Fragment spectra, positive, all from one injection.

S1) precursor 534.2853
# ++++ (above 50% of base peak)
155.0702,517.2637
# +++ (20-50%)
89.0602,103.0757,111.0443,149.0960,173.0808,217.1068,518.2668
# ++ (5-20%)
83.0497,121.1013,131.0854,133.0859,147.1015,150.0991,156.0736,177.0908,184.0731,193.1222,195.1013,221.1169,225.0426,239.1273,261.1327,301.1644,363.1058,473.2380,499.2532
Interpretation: By mass alone: 131.0854 C10H11+, 121.1013 C9H13+, 111.0443 C6H7O2+, 103.0757 C5H11O2+, 89.0602 C4H9O2+, 83.0497 C5H7O+. tR 277 s.

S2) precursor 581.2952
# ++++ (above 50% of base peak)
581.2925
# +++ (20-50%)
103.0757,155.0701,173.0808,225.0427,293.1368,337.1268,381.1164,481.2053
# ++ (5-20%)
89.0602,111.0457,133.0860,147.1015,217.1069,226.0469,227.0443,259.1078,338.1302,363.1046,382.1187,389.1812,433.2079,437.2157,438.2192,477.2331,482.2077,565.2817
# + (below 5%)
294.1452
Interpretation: By mass alone: 103.0757 C5H11O2+, 89.0602 C4H9O2+. tR 279 s.

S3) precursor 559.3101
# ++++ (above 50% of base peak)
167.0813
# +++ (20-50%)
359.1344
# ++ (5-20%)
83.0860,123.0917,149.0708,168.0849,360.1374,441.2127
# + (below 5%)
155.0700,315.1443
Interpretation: By mass alone: 123.0917 C7H11N2+, 83.0860 C6H11+. tR 280 s.

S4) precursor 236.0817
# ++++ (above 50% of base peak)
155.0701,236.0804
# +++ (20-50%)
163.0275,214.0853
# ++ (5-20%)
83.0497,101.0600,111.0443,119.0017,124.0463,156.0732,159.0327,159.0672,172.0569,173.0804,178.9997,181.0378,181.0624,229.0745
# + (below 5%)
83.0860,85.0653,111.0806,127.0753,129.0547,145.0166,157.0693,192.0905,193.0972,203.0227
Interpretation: By mass alone: 111.0443 C6H7O2+, 101.0600 C5H9O2+, 85.0653 C5H9O+, 83.0860 C6H11+, 83.0497 C5H7O+. tR 280 s.

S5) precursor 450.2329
# ++++ (above 50% of base peak)
155.0700,433.2062 [C20H33O10+ loss of NH3]
# +++ (20-50%)
173.0806,434.2095
# ++ (5-20%)
101.0600 [C5H9O2+],111.0442 [C6H7O2+],156.0733,217.1066 [C10H17O5+],389.1798 [C18H29O9+ loss of C2H7NO]
# + (below 5%)
83.0496 [C5H7O+],99.0443 [C5H7O2+]
Interpretation: [M+NH4]+ of C20H32O10, probably 1,4,7,14,17,20-hexaoxacyclohexacosane-8,13,21,26-tetrone, O=C1CCCCC(=O)OCCOCCOC(=O)CCCCC(=O)OCCOCCO1. Likely class: Carboxylic acids and derivatives. tR 281 s.
Candidates for C20H32O10 [M+NH4]+, with the chance of each: 1,4,7,14,17,20-hexaoxacyclohexacosane-8,13,21,26-tetrone, O=C1CCCCC(=O)OCCOCCOC(=O)CCCCC(=O)OCCOCCO1 0.74 | something else 0.26

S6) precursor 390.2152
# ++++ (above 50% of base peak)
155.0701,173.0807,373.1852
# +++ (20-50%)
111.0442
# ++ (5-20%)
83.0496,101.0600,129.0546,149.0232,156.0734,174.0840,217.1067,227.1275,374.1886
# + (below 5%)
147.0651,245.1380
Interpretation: By mass alone: 101.0600 C5H9O2+, 83.0496 C5H7O+. tR 282 s.

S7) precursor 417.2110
# ++++ (above 50% of base peak)
111.0442 [C6H7O2+],155.0701,173.0807,217.1068 [C10H17O5+]
# +++ (20-50%)
129.0546 [C6H9O3+],417.2111 [C20H33O9+ precursor]
# ++ (5-20%)
83.0496 [C5H7O+],101.0600 [C5H9O2+],127.0753 [C7H11O2+],156.0734,174.0839,183.1012 [C10H15O3+],218.1101,227.1273 [C12H19O4+],345.1539 [C16H25O8+ loss of C4H8O]
# + (below 5%)
147.0652 [C6H11O4+],251.0796,273.0641,346.1574
Interpretation: Ion C20H33O9+, likely [M+H]+ of C20H32O9; structure open. tR 283 s.
Candidates for C20H32O9 [M+H]+, with the chance of each: O=C1CCCCC(=O)OCCOCCOC(=O)CCCCC(=O)OCCCCO1 (in silico) 0.12 | CC1CCOC(=O)CCCCC(=O)OCCOCCOC(=O)CCCCC(=O)O1 (in silico) 0.03 | something else 0.85

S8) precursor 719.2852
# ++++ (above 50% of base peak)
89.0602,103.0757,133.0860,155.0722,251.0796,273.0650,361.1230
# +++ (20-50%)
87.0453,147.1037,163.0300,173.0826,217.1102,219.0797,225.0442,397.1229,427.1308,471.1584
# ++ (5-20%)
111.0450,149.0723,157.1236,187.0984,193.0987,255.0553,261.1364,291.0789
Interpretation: By mass alone: 111.0450 C6H7O2+, 103.0757 C5H11O2+, 89.0602 C4H9O2+. tR 283 s.

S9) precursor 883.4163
# ++++ (above 50% of base peak)
155.0700
# +++ (20-50%)
173.0806,217.1067 [C10H17O5+]
# ++ (5-20%)
83.0496 [C5H7O+],111.0442 [C6H7O2+],156.0733,261.1328 [C12H21O6+],389.1798 [C18H29O9+],433.2061 [C20H33O10+],649.3055 [C30H49O15+]
# + (below 5%)
129.0546 [C6H9O3+],218.1100,434.2096
Interpretation: Best ion formula, uncertain: C40H67O21+. tR 283 s.

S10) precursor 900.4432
# ++++ (above 50% of base peak)
155.0700
# +++ (20-50%)
173.0806,217.1067 [C10H17O5+],433.2062 [C20H33O10+]
# ++ (5-20%)
83.0496 [C5H7O+],111.0442 [C6H7O2+],156.0733,218.1101,261.1327 [C12H21O6+],389.1799 [C18H29O9+],434.2095,649.3055 [C30H49O15+]
# + (below 5%)
129.0546 [C6H9O3+]
Interpretation: Ion C40H70NO21+, likely [M+NH4]+ of C40H66O21; structure open. tR 283 s.

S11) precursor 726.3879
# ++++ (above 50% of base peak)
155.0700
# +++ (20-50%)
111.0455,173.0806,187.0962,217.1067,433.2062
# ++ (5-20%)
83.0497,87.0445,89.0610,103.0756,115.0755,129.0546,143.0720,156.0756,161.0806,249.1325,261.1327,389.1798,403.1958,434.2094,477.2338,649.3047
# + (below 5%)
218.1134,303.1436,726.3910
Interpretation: By mass alone: 103.0756 C5H11O2+, 87.0445 C4H7O2+, 83.0497 C5H7O+. tR 284 s.

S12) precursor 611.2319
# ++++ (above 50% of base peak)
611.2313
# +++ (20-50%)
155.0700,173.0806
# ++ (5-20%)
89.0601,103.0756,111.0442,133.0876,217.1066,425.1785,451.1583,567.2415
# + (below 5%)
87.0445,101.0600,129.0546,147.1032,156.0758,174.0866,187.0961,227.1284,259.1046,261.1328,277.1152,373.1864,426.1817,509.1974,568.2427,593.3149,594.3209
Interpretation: By mass alone: 103.0756 C5H11O2+, 101.0600 C5H9O2+, 89.0601 C4H9O2+, 87.0445 C4H7O2+. tR 284 s.

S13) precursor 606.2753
# ++++ (above 50% of base peak)
149.0708 [C8H9N2O+],155.0701,219.0761 [C11H11N2O3+],233.0918 [C12H13N2O3+]
# +++ (20-50%)
89.0601 [C4H9O2+],103.0756 [C5H11O2+],107.0705 [C4H11O3+],123.0917 [C7H11N2+],173.0807,175.0501 [C9H7N2O2+],193.0606 [C9H9N2O3+],193.1000,217.1067 [C10H17O5+],237.0866 [C11H13N2O4+],281.1129 [C13H17N2O5+],339.1546,415.2072
# ++ (5-20%)
111.0442 [C6H7O2+],133.0859,156.0734,189.1024 [C11H13N2O+],220.0796,234.0950,255.1336 [C12H19N2O4+],277.1180 [C14H17N2O4+],299.1227,309.1447 [C15H21N2O5+],340.1576
Interpretation: Best ion formula, uncertain: C28H40N5O10+. tR 284 s.

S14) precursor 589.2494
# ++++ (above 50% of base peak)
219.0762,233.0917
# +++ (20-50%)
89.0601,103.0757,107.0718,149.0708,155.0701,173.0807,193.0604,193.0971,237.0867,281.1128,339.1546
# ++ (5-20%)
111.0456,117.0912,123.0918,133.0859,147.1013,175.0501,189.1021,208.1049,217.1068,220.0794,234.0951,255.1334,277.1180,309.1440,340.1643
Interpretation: By mass alone: 123.0918 C7H11N2+, 117.0912 C6H13O2+, 103.0757 C5H11O2+, 89.0601 C4H9O2+. tR 285 s.

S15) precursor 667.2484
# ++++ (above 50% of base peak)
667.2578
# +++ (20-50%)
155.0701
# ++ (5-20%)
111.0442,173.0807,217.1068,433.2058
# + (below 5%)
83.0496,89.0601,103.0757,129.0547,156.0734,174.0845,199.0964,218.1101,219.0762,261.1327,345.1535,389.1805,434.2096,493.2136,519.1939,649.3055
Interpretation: By mass alone: 103.0757 C5H11O2+, 83.0496 C5H7O+. tR 285 s.

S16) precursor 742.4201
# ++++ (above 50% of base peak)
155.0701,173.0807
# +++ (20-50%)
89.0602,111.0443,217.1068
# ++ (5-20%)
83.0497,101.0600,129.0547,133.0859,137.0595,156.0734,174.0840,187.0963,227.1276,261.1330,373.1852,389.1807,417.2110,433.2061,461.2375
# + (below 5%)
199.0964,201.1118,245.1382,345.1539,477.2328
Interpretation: Ranked ion formulas (unconfirmed): C34H64NO16+ (93% of fragment height). The first would be C34H60O16 as [M+NH4]+. Assuming C34H64NO16+: assigned ions: 477.2328 C22H37O11+, 461.2375 C22H37O10+, 433.2061 C20H33O10+, 417.2110 C20H33O9+, 389.1807 C18H29O9+, 373.1852 C18H29O8+, 345.1539 C16H25O8+, 261.1330 C12H21O6+, 245.1382 C12H21O5+, 227.1276 C12H19O4+, 217.1068 C10H17O5+, 201.1118 C10H17O4+, 199.0964 C10H15O4+, 187.0963 C9H15O4+, 137.0595 C8H9O2+, 129.0547 C6H9O3+, 111.0443 C6H7O2+, 101.0600 C5H9O2+, 89.0602 C4H9O2+, 83.0497 C5H7O+. tR 286 s.

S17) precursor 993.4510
# ++++ (above 50% of base peak)
993.4496 [C44H74NaO23+ precursor]
# ++ (5-20%)
155.0702,173.0809,219.0761
# + (below 5%)
89.0602 [C4H9O2+],107.0713 [C4H11O3+],111.0444 [C6H7O2+],133.0876,156.0746,199.0985,217.1103,261.1328,263.1065 [C18H15O2+],389.1867,433.2126,435.1797,473.2045 [C22H33O11+],543.2482,689.3062,906.4222,977.4926
Interpretation: Ion C44H74NaO23+, likely [M+Na]+ of C44H74O23; structure open. Another ion of the same compound would help confirm this. tR 287 s.

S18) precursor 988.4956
# ++++ (above 50% of base peak)
155.0701
# +++ (20-50%)
173.0807,217.1068 [C10H17O5+],433.2064 [C20H33O10+]
# ++ (5-20%)
83.0496 [C5H7O+],111.0442 [C6H7O2+],156.0734,261.1329 [C12H21O6+],389.1799 [C18H29O9+],434.2100,477.2316,649.3050 [C30H49O15+]
# + (below 5%)
127.0754 [C7H11O2+],650.3092
Interpretation: Ion C44H78NO23+, likely [M+NH4]+ of C44H74O23; structure open. tR 287 s.

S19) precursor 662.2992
# ++++ (above 50% of base peak)
149.0708 [C8H9N2O+],155.0701,217.1068 [C10H17O5+],219.0761 [C11H11N2O3+]
# +++ (20-50%)
89.0602 [C4H9O2+],103.0757 [C5H11O2+],111.0443 [C6H7O2+],173.0808,193.0999,259.1074 [C14H15N2O3+],323.1136,365.1700,645.2756 [C31H41N4O11+ loss of NH3]
# ++ (5-20%)
87.0445 [C4H7O2+],107.0705 [C4H11O3+],123.0918 [C7H11N2+],129.0548 [C6H9O3+],133.0876,156.0735,175.0889,208.1016,213.1017,220.0796,255.1338 [C12H19N2O4+],261.1329 [C12H21O6+],281.1127,366.1735,646.2801
Interpretation: Best ion formula, uncertain: C31H44N5O11+. tR 288 s.

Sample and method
Sample origin: Homo sapiens
MS platform: Q Exactive
Preparation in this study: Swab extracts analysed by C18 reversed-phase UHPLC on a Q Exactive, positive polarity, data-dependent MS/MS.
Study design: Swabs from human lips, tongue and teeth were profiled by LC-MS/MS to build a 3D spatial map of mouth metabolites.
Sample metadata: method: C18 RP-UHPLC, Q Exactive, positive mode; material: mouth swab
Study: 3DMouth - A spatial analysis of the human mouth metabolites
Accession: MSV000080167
